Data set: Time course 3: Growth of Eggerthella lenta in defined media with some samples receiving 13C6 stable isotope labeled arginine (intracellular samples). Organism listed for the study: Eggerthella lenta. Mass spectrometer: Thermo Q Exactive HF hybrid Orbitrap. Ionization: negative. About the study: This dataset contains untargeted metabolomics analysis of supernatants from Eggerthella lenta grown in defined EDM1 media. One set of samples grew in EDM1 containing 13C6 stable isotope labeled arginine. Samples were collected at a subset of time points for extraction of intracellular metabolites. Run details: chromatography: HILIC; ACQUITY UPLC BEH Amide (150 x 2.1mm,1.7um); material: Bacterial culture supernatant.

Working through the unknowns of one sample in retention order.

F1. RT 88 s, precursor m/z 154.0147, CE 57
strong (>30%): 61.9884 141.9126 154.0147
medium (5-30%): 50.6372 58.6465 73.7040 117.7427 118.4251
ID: The ion is C6H4NO4-.

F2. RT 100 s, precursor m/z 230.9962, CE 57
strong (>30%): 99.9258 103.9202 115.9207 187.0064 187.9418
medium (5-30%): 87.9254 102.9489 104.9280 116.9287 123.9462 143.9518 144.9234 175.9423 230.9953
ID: Reads as inorganic or metal-containing ion.

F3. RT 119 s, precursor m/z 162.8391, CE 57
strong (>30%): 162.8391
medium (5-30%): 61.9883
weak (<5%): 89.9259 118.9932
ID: Reads as inorganic or metal-containing ion.

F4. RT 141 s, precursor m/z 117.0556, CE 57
strong (>30%): 73.0295 [C3H5O2- loss of C2H4O] 99.9258
medium (5-30%): 71.0503 [C4H7O- loss of CH2O2] 99.0090 100.9260 117.0556 [precursor]
weak (<5%): 72.0092 74.0247
ID: Ion formula probably C5H9O3-. This spectrum alone may not be enough to confirm it. The spectrum may be mixed.

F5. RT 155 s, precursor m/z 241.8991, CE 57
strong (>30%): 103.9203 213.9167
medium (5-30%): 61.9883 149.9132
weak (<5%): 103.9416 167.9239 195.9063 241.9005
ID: Reads as inorganic or metal-containing ion.

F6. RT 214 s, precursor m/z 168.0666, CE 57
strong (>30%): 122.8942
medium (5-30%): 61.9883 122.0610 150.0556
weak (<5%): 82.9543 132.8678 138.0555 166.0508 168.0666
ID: The ion is C8H10NO3-. Much of the strong signal is not assigned to this ion.

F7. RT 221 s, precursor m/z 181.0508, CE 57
strong (>30%): 92.9200 104.9282 119.0504 [C8H7O- loss of CH2O3] 135.0454 [C8H7O2- loss of CH2O2] 136.9098 163.0400 [C9H7O3- loss of H2O] 181.0502 [precursor]
medium (5-30%): 61.9885 72.9932 [C2HO3- loss of C7H8O] 104.9067 119.0589 134.0376 [C8H6O2-•]
ID: The ion is C9H9O4-. Likely class: Phenylpropanoic acids.

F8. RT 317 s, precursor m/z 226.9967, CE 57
strong (>30%): 61.9883 111.0087 [C5H3O3- loss of CH5ClO4] 112.9880 [C4HO4- loss of C2H7ClO3] 129.0193 [C5H5O4- loss of CH3ClO3] 173.0090 [C6H5O6- loss of H3ClO]
medium (5-30%): 71.0138 [C3H3O2- loss of C3H5ClO5] 78.8831 85.0296 [C4H5O2- loss of C2H3ClO5] 99.0087 [C4H3O3- loss of C2H5ClO4] 226.9967 [precursor]
ID: Ion formula probably C6H8ClO7-. This scan alone may not settle the call.
